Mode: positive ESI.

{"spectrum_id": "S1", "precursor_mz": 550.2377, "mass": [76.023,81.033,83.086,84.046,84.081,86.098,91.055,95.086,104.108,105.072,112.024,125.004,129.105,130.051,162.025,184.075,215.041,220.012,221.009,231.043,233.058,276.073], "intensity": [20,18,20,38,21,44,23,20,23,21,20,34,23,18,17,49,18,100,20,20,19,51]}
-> Low-mass fragments fit 104.108 C5H14NO+, 95.086 C7H11+, 84.081 C5H10N+, 84.046 C4H6NO+, 83.086 C6H11+. No confident formula. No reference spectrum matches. Eluted at 2.4 min.

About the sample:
Organism or sample type: Mus musculus
Instrument: maXis
Health: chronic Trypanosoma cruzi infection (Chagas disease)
Material: heart tissue
Study: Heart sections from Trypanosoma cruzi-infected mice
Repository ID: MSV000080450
